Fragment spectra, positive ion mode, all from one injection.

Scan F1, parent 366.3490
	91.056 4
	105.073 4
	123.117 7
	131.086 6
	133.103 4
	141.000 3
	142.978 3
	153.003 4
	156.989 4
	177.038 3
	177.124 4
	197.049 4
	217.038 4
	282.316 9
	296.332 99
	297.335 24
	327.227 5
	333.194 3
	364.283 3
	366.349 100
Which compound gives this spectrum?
Ranked ion formulas (unconfirmed): C22H44N3O+, score 0.17. Retention 10.9 min.

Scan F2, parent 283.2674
	91.055 22 C7H7+
	92.058 5
	93.070 28 C7H9+
	94.074 7
	95.086 33 C7H11+
	97.065 40 C6H9O+
	97.101 28 C7H13+
	105.070 8 C8H9+
	107.086 87 C8H11+
	108.089 9
	109.101 38 C8H13+
	111.081 25 C7H11O+
	111.118 13 C8H15+
	121.102 63 C9H13+
	122.107 10
	123.117 11 C9H15+
	125.096 27 C8H13O+
	127.111 5 C8H15O+
	135.117 100 C10H15+
	136.122 11
	137.132 6 C10H17+
	139.112 36 C9H15O+
	149.134 62 C11H17+
	150.137 14
	151.147 8
	153.128 21 C10H17O+
	163.149 45
	167.143 20 C11H19O+
	177.165 30
	181.159 10 C12H21O+
	191.180 15
	195.174 6 C13H23O+
	205.197 12 C15H25+
	209.190 7 C14H25O+
	247.243 20 C18H31+
	248.247 8
Identity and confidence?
Best ion formula, uncertain: C18H35O2+. Another ion of the same compound would help confirm this. Retention 10.3 min.

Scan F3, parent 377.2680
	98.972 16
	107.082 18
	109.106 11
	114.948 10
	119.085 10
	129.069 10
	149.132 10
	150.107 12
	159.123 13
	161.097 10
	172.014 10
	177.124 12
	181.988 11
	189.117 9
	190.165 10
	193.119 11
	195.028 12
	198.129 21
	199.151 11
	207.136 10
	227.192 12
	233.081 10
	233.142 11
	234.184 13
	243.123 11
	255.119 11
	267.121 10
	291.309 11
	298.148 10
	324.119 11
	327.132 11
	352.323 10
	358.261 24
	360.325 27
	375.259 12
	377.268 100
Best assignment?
The ion is C21H38NaO4+. Another ion of the same compound would help confirm this. Some main peaks are unassigned, so the spectrum may be mixed. Retention 10.8 min.

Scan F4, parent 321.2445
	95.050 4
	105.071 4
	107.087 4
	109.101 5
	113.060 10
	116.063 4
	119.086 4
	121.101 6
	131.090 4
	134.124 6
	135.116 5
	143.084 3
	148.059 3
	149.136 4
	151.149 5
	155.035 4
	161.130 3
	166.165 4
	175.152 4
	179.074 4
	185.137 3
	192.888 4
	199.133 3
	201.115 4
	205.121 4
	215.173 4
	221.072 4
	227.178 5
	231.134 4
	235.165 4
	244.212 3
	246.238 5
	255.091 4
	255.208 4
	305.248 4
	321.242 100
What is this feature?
Best ion formula, uncertain: C20H33O3+. Retention 10.6 min.

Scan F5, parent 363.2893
	98.978 9
	105.069 10
	107.085 10
	109.100 10
	117.089 7
	119.087 9 C9H11+
	120.088 11
	121.104 23
	123.081 14 C8H11O+
	131.087 10 C10H11+
	133.100 9
	134.105 9
	135.116 11
	136.085 10
	137.097 17 C9H13O+
	145.101 11
	147.115 13
	148.109 11
	149.097 10 C10H13O+
	149.132 10
	159.119 11 C12H15+
	160.122 19
	161.132 14
	163.147 8
	169.124 9 C10H17O2+
	173.132 8
	178.130 13
	179.141 12 C10H20NaO+
	189.167 8 C14H21+
	191.114 7
	203.178 9
	204.179 9
	294.317 9
	303.192 7
	303.269 15
	363.289 100 C21H40NaO3+ precursor
Annotation?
Best ion formula, uncertain: C21H40NaO3+. Another ion of the same compound would help confirm this. Retention 10.5 min.

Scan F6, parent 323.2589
	91.056 16 C7H7+
	93.070 24 C7H9+
	93.090 11
	95.087 29 C7H11+
	97.065 19 C6H9O+
	97.102 22 C7H13+
	105.073 15
	107.087 49 C8H11+
	109.102 58 C8H13+
	111.083 25 C7H11O+
	111.116 17 C8H15+
	121.102 39 C9H13+
	125.098 23 C8H13O+
	133.099 16
	135.117 61 C10H15+
	136.119 11
	138.135 12
	139.111 33 C9H15O+
	149.133 100 C11H17+
	150.135 13
	153.128 39 C10H17O+
	163.147 42 C12H19+
	167.144 23 C11H19O+
	177.166 22 C13H21+
	181.161 40 C12H21O+
	191.178 34
	195.178 25
	205.198 17 C15H25+
	206.200 13
	215.189 11
	223.206 19 C15H27O+
	247.244 46 C18H31+
	248.245 26
	265.253 49 C18H33O+
	321.215 14
	323.257 32 C20H35O3+ precursor
What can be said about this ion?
Best ion formula, uncertain: C20H35O3+. Retention 10.3 min.

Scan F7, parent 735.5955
	121.102 7 C9H13+
	135.119 14 C10H15+
	137.133 8 C10H17+
	149.133 16 C11H17+
	151.114 7 C10H15O+
	151.146 4
	163.148 14 C12H19+
	169.123 6 C10H17O2+
	175.149 4 C13H19+
	177.129 6 C12H17O+
	177.165 14 C13H21+
	181.124 5 C11H17O2+
	182.131 5
	189.166 4
	191.178 7
	195.138 11 C12H19O2+
	196.140 4
	203.180 5 C15H23+
	209.154 12 C13H21O2+
	217.197 4 C16H25+
	221.153 4 C14H21O2+
	223.171 5 C14H23O2+
	235.170 9 C15H23O2+
	245.225 5 C18H29+
	249.187 14 C16H25O2+
	263.204 8 C17H27O2+
	277.216 6 C18H29O2+
	303.237 4
	323.274 25 C24H35+
	324.277 7
	338.316 5
	341.286 21 C24H37O+
	342.293 6
	357.278 4
	359.297 100 C24H39O2+
	360.298 29
Best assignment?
Tentatively CC(CCC(=O)OC1CCC2(C)C(CCC3C2CCC2(C)C(C(C)CCC(=O)O)CCC32)C1)C1CCC2C3CCC4CC(O)CCC4(C)C3CCC12C or a related isomer (C48H78O5, [M+H]+). Retention 9.9 min.
Ranked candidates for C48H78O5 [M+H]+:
- CC(CCC(=O)OC1CCC2(C)C(CCC3C2CCC2(C)C(C(C)CCC(=O)O)CCC32)C1)C1CCC2C3CCC4CC(O)CCC4(C)C3CCC12C: 0.25
- CC(CCC(=O)OC(=O)CCC(C)C1CCC2C3CCC4CC(O)CCC4(C)C3CCC12C)C1CCC2C3CCC4CC(O)CCC4(C)C3CCC12C: 0.04
- other: 0.71

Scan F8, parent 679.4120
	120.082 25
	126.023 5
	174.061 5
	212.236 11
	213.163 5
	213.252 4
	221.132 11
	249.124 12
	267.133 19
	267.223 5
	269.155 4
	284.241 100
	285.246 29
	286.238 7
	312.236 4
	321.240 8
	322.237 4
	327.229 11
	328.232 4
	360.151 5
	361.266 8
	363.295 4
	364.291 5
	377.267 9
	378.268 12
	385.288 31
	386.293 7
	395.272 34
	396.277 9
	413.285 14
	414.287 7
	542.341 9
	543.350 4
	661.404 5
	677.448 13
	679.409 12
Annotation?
Ranked ion formulas (unconfirmed): C43H55N2O5+, score 0.11. Retention 11.0 min.

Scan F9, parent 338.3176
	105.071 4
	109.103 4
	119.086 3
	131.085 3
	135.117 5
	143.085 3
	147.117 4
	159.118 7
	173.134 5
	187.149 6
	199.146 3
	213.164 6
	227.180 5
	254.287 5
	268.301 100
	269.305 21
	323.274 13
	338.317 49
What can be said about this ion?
Ranked ion formulas (unconfirmed): C20H40N3O+, score 0.16. Retention 10.0 min.

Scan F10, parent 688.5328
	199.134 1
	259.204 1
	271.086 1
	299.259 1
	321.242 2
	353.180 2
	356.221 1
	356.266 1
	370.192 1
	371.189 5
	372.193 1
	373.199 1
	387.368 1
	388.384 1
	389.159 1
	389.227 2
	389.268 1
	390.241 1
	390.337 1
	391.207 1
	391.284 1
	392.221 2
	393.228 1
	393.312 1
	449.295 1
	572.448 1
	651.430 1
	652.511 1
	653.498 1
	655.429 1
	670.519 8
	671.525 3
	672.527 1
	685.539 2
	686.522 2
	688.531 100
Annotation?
Ranked ion formulas (unconfirmed): C45H70NO4+, score 0.83. If right, neutral C45H69NO4, [M+H]+. Under C45H70NO4+: fragments: 670.519 C45H68NO3+, 653.498 C45H65O3+, 652.511 C45H66NO2+, 572.448 C39H58NO2+, 392.221 C25H30NO3+, 391.284 C24H39O4+, 390.337 C25H44NO2+, 390.241 C26H32NO2+, 389.268 C24H37O4+, 388.384 C23H50NO3+, 387.368 C27H47O+, 373.199 C29H25+, 356.221 C22H30NO3+, 321.242 C20H33O3+, 299.259 C18H35O3+, 259.204 C18H27O+, 199.134 C11H19O3+. Mass differences fit H2O to 670.519. Retention 10.6 min.

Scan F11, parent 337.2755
	91.054 16 C7H7+
	93.069 14 C7H9+
	95.050 35 C6H7O+
	95.085 25 C7H11+
	105.071 22 C8H9+
	107.086 42 C8H11+
	109.070 13
	109.102 28 C8H13+
	113.060 100 C6H9O2+
	117.070 13 C9H9+
	119.087 23 C9H11+
	121.064 9 C8H9O+
	121.103 41 C9H13+
	123.116 18 C9H15+
	129.069 12 C10H9+
	131.085 16 C10H11+
	133.103 25 C10H13+
	135.079 14
	135.118 39 C10H15+
	137.132 10 C10H17+
	139.073 13
	145.102 34 C11H13+
	147.119 19 C11H15+
	149.095 15 C10H13O+
	150.138 9
	151.108 14
	157.098 10
	159.116 10 C12H15+
	161.134 27 C12H17+
	173.134 15 C13H17+
	175.152 14
	185.139 13
	187.154 11
	219.211 25 C16H27+
	243.207 10
	261.225 9 C18H29O+
Best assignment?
Best ion formula, uncertain: C21H37O3+. Retention 10.4 min.

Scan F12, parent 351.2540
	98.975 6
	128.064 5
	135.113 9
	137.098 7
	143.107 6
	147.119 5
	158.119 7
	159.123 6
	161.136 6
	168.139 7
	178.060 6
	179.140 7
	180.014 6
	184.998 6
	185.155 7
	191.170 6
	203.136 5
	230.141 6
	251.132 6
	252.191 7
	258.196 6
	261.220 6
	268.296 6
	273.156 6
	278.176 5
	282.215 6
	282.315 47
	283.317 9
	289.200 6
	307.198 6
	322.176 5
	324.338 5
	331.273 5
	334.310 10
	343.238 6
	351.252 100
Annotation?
Small ions: 137.098 C9H13O+. Retention 10.3 min.

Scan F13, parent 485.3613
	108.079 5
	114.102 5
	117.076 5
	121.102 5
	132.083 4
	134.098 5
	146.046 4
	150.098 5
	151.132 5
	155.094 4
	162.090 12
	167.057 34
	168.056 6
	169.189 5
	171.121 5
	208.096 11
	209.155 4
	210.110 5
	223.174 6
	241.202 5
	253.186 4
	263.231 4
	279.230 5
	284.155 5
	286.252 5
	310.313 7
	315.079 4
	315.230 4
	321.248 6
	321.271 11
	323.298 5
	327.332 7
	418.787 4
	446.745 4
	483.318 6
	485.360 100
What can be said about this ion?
Best ion formula, uncertain: C31H49O4+. A better scan would help confirm this. Retention 10.7 min.

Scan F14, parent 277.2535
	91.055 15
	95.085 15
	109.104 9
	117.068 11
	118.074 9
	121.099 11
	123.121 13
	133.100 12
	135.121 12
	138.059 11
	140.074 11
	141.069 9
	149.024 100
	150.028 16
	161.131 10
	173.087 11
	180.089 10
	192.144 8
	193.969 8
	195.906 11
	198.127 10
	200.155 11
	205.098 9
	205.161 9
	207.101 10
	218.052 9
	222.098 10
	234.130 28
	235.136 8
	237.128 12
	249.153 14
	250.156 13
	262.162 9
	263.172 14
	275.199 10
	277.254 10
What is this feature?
Best ion formula, uncertain: C19H33O+. A better scan would help confirm this. Some main peaks are unassigned, so the spectrum may be mixed. Retention 10.9 min.

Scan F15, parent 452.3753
	80.028 5
	107.104 4
	109.103 4
	118.051 21 C4H8NO3+
	119.094 4
	121.102 5 C9H13+
	123.078 4
	128.084 5
	128.108 65 C7H14NO+
	129.114 11
	137.102 4
	139.992 4
	146.118 17 C7H16NO2+
	151.074 5 C9H11O2+
	152.060 4
	159.116 5 C12H15+
	168.108 4
	170.083 4
	174.113 100 C8H16NO3+
	175.115 10
	177.098 4
	181.085 4 C10H13O3+
	190.127 4
	191.144 4
	192.115 5
	195.139 4
	215.182 4 C16H23+
	216.187 4
	218.152 4
	258.243 4
	263.205 4
	391.311 4
	405.176 4
	406.365 6 C26H48NO2+
	407.367 4
	415.254 5
Annotation?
Best ion formula, uncertain: C27H50NO4+. Retention 10.0 min.

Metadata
Listed for the study as a whole: Homo sapiens, Rattus norvegicus
MS platform: maXis
Preparation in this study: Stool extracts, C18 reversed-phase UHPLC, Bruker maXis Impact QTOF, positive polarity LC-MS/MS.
Sample metadata: method: C18 RP-UHPLC, positive mode, Bruker maXis Impact; material: stool
Project: Global Stool Dataset - C18-LC-MS/MS Positive polarity
